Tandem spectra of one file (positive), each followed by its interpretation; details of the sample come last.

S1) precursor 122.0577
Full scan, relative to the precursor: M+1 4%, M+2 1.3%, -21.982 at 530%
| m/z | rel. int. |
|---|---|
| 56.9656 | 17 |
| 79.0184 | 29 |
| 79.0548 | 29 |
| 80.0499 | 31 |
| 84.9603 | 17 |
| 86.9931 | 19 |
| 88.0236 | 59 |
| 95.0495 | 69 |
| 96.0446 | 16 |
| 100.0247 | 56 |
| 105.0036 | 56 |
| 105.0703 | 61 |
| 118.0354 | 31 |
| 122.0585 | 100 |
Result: Small ions: 80.0499 C5H6N+. No confident formula. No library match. RT 78 s. Energy setting: 30.

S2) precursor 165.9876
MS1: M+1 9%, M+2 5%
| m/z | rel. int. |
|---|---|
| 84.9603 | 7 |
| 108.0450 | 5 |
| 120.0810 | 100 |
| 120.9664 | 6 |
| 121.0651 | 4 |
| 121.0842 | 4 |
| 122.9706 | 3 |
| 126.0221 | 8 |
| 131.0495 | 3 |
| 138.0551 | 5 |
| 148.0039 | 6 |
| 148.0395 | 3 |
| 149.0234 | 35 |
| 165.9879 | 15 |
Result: No confident formula. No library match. RT 85 s. Energy setting: 30.

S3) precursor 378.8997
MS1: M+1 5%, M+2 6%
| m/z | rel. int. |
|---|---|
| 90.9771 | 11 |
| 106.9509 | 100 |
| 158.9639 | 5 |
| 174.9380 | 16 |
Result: Likely inorganic or metal-containing ion. (p = 0.80). RT 80 s. Energy setting: 30.

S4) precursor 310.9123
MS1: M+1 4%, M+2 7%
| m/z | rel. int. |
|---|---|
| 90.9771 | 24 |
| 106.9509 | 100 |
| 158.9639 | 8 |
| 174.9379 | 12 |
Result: Likely inorganic or metal-containing ion. (p = 0.80). RT 80 s. Energy setting: 30.

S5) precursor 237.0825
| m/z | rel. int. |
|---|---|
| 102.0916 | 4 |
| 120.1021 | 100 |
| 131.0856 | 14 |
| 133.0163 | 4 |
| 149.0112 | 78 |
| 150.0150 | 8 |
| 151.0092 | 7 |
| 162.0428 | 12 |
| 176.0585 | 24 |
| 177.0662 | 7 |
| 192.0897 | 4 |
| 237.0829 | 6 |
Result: No confident formula. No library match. RT 84 s. Energy setting: 30.

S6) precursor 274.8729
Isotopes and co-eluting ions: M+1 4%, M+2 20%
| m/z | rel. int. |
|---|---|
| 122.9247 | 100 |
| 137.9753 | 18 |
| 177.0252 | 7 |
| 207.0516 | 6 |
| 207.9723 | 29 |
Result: Likely inorganic or metal-containing ion. (p = 0.65). RT 83 s. Energy setting: 30.

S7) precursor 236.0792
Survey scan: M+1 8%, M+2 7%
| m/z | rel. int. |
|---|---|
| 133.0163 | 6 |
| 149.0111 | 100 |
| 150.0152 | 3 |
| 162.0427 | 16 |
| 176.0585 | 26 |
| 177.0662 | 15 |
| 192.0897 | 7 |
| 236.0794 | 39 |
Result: Tentatively Hercynine, C[N+](C)(C)C(Cc1cnc[nH]1)C(=O)[O-] (C9H15N3O2, [M+K]+). Likely class: Carboxylic acids and derivatives. Another ion of the same compound would help confirm this. (p = 0.65). RT 82 s. Energy setting: 30.
Fragment ions: m/z 133.0163 C5H6KN2+ (loss of C4H9NO2); m/z 149.0111 C5H6KN2O+ (loss of C4H9NO); m/z 162.0427 C6H9KN3+ (loss of C3H6O2); m/z 176.0585 C7H11KN3+ (loss of C2H4O2); m/z 192.0897 C8H15KN3+ (loss of CO2); m/z 236.0794 C9H15KN3O2+ precursor

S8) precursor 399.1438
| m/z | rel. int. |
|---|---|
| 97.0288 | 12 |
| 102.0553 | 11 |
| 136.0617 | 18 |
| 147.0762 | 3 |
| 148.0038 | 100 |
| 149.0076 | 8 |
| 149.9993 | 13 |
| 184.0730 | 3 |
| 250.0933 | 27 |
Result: [M]+ of C15H23N6O5S, probably S-adenosyl-L-methionine, C[S+](CCC(N)C(=O)O)CC1OC(n2cnc3c(N)ncnc32)C(O)C1O. Likely class: 5'-deoxyribonucleosides. (p = 0.79). RT 86 s. Energy setting: 30.
Chance of each structure for C15H23N6O5S [M]+: S-adenosyl-L-methionine, C[S+](CCC(N)C(=O)O)CC1OC(n2cnc3c(N)ncnc32)C(O)C1O, p=0.79; something else, p=0.21
Fragment ions: m/z 97.0288 C5H5O2+; m/z 102.0553 C4H8NO2+ from *CCC(N)C(=O)O; m/z 250.0933 C10H12N5O3+ from *CC1OC(n2cnc3c(N)ncnc32)C(O)C1O

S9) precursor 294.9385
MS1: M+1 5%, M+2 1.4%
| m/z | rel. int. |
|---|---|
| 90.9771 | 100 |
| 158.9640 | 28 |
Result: Likely inorganic or metal-containing ion. (p = 0.80). RT 80 s. Energy setting: 30.

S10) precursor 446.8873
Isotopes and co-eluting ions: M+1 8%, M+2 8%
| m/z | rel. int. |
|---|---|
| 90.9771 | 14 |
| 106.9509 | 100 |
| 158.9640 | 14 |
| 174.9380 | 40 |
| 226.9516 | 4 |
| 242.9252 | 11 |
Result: Likely inorganic or metal-containing ion. (p = 0.80). RT 82 s. Energy setting: 30.

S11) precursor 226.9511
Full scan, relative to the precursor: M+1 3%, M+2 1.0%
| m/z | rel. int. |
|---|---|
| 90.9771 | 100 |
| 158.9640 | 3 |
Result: Reads as salt cluster ion (C3H3O6Na4+). (p = 0.97). RT 80 s. Energy setting: 30.

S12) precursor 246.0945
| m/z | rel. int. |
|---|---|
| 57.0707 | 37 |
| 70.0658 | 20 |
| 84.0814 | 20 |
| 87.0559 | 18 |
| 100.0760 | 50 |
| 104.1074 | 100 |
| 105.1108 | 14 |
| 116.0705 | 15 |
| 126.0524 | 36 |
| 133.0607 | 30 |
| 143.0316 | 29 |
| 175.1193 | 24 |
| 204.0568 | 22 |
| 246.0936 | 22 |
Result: Likely formula C8H17NO6 ([M+Na]+, ion C8H17NNaO6+). Likely class: Organooxygen compounds. A better scan would help confirm this. (p = 0.92) The spectrum may be mixed. RT 85 s. Energy setting: 30.
Chance of each structure for C8H17NO6 [M+Na]+: O=CC(NCCO)C(O)C(O)C(O)CO (in silico), p=0.18; 2-(2-aminoethoxy)-3,4,5,6-tetrahydroxyhexanal, NCCOC(C=O)C(O)C(O)C(O)CO, p=0.06; something else, p=0.76
Fragment ions: m/z 57.0707 C4H9+ (loss of C4H8NNaO6); m/z 70.0658 C4H8N+ (loss of C4H9NaO6); m/z 84.0814 C5H10N+ (loss of C3H7NaO6); m/z 100.0760 C5H10NO+ (loss of C3H7NaO5); m/z 104.1074 C5H14NO+ (loss of C3H3NaO5); m/z 116.0705 C5H10NO2+ (loss of C3H7NaO4); m/z 126.0524 C4H9NNaO2+ (loss of C4H8O4); m/z 143.0316 C4H8NaO4+ (loss of C4H9NO2); m/z 246.0936 C8H17NNaO6+ precursor

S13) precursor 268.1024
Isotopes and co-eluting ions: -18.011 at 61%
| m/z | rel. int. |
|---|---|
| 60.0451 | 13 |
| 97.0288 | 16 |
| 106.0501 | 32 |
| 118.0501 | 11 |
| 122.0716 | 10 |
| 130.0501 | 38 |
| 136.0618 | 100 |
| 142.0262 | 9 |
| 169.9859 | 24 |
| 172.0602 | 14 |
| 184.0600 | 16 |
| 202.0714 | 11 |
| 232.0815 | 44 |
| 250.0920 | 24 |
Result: Likely formula C9H17NO8 ([M+H]+, ion C9H18NO8+). (p = 0.99). RT 89 s. Energy setting: 30.
Fragment ions: m/z 60.0451 C2H6NO+; m/z 97.0288 C5H5O2+ (loss of C4H13NO6); m/z 106.0501 C3H8NO3+ (loss of C6H10O5); m/z 118.0501 C4H8NO3+ (loss of C5H10O5); m/z 130.0501 C5H8NO3+ (loss of C4H10O5); m/z 172.0602 C7H10NO4+ (loss of C2H8O4); m/z 184.0600 C8H10NO4+ (loss of CH8O4); m/z 202.0714 C8H12NO5+ (loss of CH6O3); m/z 232.0815 C9H14NO6+ (loss of 2 H2O); m/z 250.0920 C9H16NO7+ (loss of H2O)

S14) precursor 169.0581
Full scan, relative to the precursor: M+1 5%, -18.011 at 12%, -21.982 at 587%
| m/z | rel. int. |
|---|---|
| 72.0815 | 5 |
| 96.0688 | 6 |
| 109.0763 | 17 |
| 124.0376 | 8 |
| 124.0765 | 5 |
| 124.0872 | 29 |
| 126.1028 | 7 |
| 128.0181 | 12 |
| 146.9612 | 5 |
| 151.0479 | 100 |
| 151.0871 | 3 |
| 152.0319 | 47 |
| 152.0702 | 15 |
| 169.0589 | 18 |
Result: [M+Na]+ of C5H10N2O3, probably Glutamine, NC(=O)CCC(N)C(=O)O. Likely class: Carboxylic acids and derivatives. (p = 0.79). RT 86 s. Energy setting: 30.
Chance of each structure for C5H10N2O3 [M+Na]+: Glutamine, NC(=O)CCC(N)C(=O)O, p=0.79; something else, p=0.21
Fragment ions: m/z 72.0815 C4H10N+ (loss of CNNaO3); m/z 124.0376 C4H7NNaO2+ (loss of CH3NO); m/z 151.0479 C5H8N2NaO2+ (loss of H2O); m/z 152.0319 C5H7NNaO3+ (loss of NH3); m/z 169.0589 C5H10N2NaO3+ precursor

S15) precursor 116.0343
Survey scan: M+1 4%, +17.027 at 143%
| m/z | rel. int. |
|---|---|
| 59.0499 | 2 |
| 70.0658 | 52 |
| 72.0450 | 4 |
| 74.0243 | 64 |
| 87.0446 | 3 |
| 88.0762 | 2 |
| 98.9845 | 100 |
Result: Composition C4H6NO3+; not identified further. Some main peaks are unassigned, so the spectrum may be mixed. RT 88 s. Energy setting: 30.

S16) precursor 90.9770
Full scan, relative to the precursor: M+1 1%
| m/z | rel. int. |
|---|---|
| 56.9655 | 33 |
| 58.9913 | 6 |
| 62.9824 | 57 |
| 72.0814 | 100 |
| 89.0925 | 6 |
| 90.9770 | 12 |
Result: Likely inorganic or metal-containing ion. (p = 0.80). RT 80 s. Energy setting: 30.

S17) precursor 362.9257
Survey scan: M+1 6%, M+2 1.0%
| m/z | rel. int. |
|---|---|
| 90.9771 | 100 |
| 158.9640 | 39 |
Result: Reads as salt cluster ion (C5H5O10Na6+). (p = 0.94). RT 79 s. Energy setting: 30.

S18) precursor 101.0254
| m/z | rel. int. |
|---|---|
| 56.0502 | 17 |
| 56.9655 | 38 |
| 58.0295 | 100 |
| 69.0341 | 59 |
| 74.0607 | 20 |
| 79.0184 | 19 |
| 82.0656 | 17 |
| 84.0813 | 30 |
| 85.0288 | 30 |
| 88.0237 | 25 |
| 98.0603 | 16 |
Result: Small ions: 85.0288 C4H5O2+, 69.0341 C4H5O+. No confident formula. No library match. The spectrum may be mixed. RT 76 s. Energy setting: 30.

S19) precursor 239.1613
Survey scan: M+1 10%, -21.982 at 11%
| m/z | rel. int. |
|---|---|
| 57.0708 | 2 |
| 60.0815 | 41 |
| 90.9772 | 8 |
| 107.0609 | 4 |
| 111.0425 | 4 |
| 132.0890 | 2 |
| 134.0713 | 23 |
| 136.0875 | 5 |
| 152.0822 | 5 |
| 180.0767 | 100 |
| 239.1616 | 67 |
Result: Small ions: 136.0875 C7H10N3+, 134.0713 C7H8N3+. No confident formula. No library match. RT 78 s. Energy setting: 30.

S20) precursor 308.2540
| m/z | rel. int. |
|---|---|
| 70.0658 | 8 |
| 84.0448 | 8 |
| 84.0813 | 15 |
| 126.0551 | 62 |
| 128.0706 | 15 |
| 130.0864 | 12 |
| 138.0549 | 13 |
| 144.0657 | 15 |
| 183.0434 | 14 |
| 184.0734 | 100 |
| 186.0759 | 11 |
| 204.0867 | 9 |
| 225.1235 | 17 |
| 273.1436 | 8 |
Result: Small ions: 84.0813 C5H10N+, 84.0448 C4H6NO+, 70.0658 C4H8N+. No confident formula. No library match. RT 85 s. Energy setting: 30.

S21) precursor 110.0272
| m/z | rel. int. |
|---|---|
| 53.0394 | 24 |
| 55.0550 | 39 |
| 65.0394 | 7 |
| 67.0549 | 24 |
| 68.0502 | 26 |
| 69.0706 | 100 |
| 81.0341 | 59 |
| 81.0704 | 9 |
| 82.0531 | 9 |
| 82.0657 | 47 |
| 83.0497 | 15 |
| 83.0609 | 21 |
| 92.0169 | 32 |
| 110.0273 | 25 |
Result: Composition C2H8NO2S+; not identified further. A better scan would help confirm this. Some main peaks are unassigned, so the spectrum may be mixed. RT 90 s. Energy setting: 30.

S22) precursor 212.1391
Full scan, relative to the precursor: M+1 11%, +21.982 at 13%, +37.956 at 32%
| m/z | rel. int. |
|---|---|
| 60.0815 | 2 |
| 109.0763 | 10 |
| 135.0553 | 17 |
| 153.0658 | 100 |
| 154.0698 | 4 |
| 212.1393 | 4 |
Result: Likely formula C10H18N3O2 ([M]+, ion C10H18N3O2+). (p = 0.72). RT 82 s. Energy setting: 30.
Chance of each structure for C10H18N3O2 [M]+: C[N+](C)(C)CC(CC(=O)O)c1cnc[nH]1 (in silico), p=0.15; Cn1cncc1CC(C(=O)O)[N+](C)(C)C (in silico), p=0.03; something else, p=0.82
Fragment ions: m/z 109.0763 C6H9N2+ (loss of C4H9NO2); m/z 135.0553 C7H7N2O+ (loss of C3H11NO); m/z 153.0658 C7H9N2O2+ (loss of C3H9N); m/z 212.1393 C10H18N3O2+ precursor

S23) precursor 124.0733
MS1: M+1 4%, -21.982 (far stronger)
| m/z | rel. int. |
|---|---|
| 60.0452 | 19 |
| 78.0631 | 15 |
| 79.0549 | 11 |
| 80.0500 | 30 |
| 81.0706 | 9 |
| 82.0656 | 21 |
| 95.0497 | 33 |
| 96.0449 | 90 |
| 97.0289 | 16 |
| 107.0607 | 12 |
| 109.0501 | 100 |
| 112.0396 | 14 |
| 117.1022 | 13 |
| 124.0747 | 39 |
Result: Composition C5H11NNaO+; not identified further. Another ion of the same compound would help confirm this. RT 85 s. Energy setting: 30.

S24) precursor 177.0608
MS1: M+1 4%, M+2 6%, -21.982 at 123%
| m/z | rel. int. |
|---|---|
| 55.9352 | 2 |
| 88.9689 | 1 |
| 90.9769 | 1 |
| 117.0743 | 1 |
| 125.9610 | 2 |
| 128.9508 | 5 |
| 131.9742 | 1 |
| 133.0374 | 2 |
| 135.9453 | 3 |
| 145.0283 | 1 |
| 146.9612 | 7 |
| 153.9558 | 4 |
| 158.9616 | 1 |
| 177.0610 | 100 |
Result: No confident formula. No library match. RT 78 s. Energy setting: 30.

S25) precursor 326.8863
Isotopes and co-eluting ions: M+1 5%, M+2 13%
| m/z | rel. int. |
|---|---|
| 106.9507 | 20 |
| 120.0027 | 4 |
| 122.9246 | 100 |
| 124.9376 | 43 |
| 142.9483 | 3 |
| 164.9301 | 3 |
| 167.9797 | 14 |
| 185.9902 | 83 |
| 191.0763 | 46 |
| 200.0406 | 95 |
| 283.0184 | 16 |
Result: Likely inorganic or metal-containing ion. A better scan would help confirm this. (p = 0.78). RT 84 s. Energy setting: 30.

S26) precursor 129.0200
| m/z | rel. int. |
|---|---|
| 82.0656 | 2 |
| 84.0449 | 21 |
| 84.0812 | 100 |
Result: No confident formula. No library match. The spectrum may be mixed. RT 78 s. Energy setting: 30.

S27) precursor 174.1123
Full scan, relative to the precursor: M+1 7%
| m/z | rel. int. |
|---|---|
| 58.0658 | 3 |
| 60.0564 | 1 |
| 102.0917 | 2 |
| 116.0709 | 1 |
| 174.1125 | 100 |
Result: Likely formula C8H15NO3 ([M+H]+, ion C8H16NO3+). (p = 0.77). RT 88 s. Energy setting: 30.
Fragment ions: m/z 58.0658 C3H8N+ (loss of C5H8O3); m/z 102.0917 C5H12NO+ (loss of C3H4O2); m/z 116.0709 C5H10NO2+ (loss of C3H6O); m/z 174.1125 C8H16NO3+ precursor

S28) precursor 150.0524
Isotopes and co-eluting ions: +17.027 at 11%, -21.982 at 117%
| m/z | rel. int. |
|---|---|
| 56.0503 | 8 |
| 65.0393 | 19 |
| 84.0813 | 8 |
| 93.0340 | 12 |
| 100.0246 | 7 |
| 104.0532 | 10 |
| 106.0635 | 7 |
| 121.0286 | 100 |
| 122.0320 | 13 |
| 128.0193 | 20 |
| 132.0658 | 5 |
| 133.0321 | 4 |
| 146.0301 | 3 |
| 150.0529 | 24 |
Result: Composition C6H9NNaO2+; not identified further. Another ion of the same compound would help confirm this. RT 82 s. Energy setting: 30.

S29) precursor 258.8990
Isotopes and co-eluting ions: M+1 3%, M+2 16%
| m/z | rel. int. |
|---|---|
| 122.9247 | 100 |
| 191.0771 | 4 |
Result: Reads as salt cluster ion (C3H3O6Na2K2+). (p = 0.97). RT 83 s. Energy setting: 30.

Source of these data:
Sample origin: Mus musculus
Acquired on: Thermo Q Exactive Orbitrap
This injection: method: positive mode; strain: C57BL/6; material: kidney; time: day 21 after surgery; treatment: unilateral ischemia-reperfusion (UIR); chromatography: Reversed phase; ACQUITY UPLC® HSS T3 column
Dataset: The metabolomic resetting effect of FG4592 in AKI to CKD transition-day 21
